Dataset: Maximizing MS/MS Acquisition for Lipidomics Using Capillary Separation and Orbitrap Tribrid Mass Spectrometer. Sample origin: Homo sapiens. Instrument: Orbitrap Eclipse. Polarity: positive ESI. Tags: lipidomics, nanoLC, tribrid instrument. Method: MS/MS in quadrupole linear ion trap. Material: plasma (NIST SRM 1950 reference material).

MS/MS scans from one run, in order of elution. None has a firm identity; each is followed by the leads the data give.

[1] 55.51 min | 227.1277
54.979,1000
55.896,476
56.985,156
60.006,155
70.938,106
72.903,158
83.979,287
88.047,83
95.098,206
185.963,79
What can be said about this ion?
Ion formula C12H19O4+; adduct and structure open. This scan alone may not settle the call. Some main peaks are unassigned, so the spectrum may be mixed.

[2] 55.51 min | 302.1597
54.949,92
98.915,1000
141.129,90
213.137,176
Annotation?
Ion formula C14H24NO6+; adduct and structure open. This scan alone may not settle the call. Some main peaks are unassigned, so the spectrum may be mixed.

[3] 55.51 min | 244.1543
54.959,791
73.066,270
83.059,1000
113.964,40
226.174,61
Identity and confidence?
Ion formula probably C12H22NO4+.

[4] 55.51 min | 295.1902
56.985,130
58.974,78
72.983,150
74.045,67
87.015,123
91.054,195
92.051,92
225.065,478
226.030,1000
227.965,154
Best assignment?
Likely siloxane background ion. This scan alone may not settle the call. (p = 0.93)

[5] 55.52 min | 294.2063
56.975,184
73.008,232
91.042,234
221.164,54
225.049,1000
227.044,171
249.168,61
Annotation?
Ion formula probably C17H28NO3+. Some main peaks are unassigned, so the spectrum may be mixed.

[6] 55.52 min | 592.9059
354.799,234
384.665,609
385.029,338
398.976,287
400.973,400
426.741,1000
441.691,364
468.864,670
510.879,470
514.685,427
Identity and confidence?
Likely inorganic or metal-containing ion. (p = 0.65)

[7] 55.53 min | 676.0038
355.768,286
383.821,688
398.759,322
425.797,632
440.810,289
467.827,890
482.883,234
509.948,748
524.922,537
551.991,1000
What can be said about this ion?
Likely inorganic or metal-containing ion. (p = 0.65)

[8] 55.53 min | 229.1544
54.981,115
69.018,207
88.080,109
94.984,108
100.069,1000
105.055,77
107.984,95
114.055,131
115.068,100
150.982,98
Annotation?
Ion formula probably C11H21N2O3+. This scan alone may not settle the call. Some main peaks are unassigned, so the spectrum may be mixed.

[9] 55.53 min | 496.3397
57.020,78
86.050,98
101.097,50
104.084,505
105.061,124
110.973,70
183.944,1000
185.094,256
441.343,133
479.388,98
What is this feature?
Ion formula probably C24H51NO7P+. Some main peaks are unassigned, so the spectrum may be mixed.

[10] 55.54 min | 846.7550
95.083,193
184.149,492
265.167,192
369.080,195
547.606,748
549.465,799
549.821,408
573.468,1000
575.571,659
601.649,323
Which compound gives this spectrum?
Ion formula probably C53H100NO6+. Some main peaks are unassigned, so the spectrum may be mixed.

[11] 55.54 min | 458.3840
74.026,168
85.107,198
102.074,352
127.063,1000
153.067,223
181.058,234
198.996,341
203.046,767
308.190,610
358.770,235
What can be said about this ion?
Ion formula probably C26H52NO5+. Some main peaks are unassigned, so the spectrum may be mixed.

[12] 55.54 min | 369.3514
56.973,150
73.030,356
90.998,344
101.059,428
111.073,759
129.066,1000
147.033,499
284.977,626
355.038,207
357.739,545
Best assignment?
Ion formula probably C27H45+. May be an in-source fragment. Some main peaks are unassigned, so the spectrum may be mixed.

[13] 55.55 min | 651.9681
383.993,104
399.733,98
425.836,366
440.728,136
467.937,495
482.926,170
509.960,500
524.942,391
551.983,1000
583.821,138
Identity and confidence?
Likely inorganic or metal-containing ion. (p = 0.65)

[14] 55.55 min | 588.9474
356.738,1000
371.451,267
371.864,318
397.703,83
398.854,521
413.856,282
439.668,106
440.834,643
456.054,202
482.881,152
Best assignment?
Likely inorganic or metal-containing ion. (p = 0.65)

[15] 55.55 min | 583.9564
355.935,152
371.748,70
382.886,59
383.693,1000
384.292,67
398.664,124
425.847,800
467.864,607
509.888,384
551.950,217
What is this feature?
Likely inorganic or metal-containing ion. (p = 0.65)

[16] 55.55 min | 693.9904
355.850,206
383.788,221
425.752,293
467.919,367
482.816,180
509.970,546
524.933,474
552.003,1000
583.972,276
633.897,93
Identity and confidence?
Likely inorganic or metal-containing ion. (p = 0.65)

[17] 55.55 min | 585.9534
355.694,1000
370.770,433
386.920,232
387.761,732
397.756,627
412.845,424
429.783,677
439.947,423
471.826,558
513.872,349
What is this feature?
Likely inorganic or metal-containing ion. (p = 0.65)

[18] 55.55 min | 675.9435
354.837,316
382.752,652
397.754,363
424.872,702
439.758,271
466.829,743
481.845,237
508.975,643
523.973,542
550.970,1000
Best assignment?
Likely inorganic or metal-containing ion. (p = 0.65)

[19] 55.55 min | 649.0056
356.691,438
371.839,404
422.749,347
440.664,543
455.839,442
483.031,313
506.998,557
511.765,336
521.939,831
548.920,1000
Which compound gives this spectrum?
Likely inorganic or metal-containing ion. (p = 0.65)

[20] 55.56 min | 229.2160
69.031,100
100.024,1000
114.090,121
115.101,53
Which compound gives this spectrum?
Ion formula probably C14H29O2+. Some main peaks are unassigned, so the spectrum may be mixed.

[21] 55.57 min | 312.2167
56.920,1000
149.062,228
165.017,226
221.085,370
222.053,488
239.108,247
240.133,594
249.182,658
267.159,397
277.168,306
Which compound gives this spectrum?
Ion formula probably C17H30NO4+. Some main peaks are unassigned, so the spectrum may be mixed.

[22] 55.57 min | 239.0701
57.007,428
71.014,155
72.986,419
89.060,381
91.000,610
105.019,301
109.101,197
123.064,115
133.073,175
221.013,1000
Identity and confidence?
Unassigned.

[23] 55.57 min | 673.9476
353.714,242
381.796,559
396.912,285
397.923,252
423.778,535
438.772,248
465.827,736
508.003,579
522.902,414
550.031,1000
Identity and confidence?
Likely inorganic or metal-containing ion. (p = 0.65)

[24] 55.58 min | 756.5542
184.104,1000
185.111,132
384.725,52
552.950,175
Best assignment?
Ion formula probably C42H79NO8P+. This scan alone may not settle the call. Some main peaks are unassigned, so the spectrum may be mixed.

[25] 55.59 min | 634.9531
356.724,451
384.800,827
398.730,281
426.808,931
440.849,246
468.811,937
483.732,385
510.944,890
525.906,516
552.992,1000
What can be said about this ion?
Likely inorganic or metal-containing ion. (p = 0.65)

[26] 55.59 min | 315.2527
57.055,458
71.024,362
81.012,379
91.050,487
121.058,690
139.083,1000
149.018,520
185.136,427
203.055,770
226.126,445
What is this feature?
Ion formula C18H35O4+; adduct and structure open. This scan alone may not settle the call. Some main peaks are unassigned, so the spectrum may be mixed.

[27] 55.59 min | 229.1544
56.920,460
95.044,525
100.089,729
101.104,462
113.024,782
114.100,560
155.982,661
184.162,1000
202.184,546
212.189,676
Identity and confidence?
Ion formula probably C11H21N2O3+. This scan alone may not settle the call. Some main peaks are unassigned, so the spectrum may be mixed.

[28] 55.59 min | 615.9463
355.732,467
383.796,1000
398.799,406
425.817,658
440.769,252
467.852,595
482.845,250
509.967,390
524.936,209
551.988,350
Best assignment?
Likely inorganic or metal-containing ion. (p = 0.65)

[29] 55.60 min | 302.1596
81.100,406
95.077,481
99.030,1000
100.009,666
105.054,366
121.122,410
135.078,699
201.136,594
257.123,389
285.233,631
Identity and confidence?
Ion formula C14H24NO6+; adduct and structure open. This scan alone may not settle the call. Some main peaks are unassigned, so the spectrum may be mixed.

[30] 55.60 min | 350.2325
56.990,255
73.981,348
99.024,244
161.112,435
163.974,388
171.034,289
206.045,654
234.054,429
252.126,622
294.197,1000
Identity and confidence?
Ion formula probably C20H32NO4+. Some main peaks are unassigned, so the spectrum may be mixed.

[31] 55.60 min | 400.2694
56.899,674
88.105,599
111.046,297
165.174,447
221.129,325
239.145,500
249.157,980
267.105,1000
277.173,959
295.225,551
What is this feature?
Ion formula probably C21H38NO6+. Some main peaks are unassigned, so the spectrum may be mixed.

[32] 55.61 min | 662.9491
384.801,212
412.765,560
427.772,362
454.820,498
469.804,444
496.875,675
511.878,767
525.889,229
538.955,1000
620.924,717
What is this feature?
Likely inorganic or metal-containing ion. (p = 0.65)

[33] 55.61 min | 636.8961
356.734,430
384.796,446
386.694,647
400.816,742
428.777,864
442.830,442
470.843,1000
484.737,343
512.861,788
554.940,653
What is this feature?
Likely inorganic or metal-containing ion. (p = 0.65)

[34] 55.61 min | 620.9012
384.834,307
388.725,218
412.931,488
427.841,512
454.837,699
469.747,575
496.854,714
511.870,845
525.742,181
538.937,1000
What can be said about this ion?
Likely inorganic or metal-containing ion. (p = 0.65)
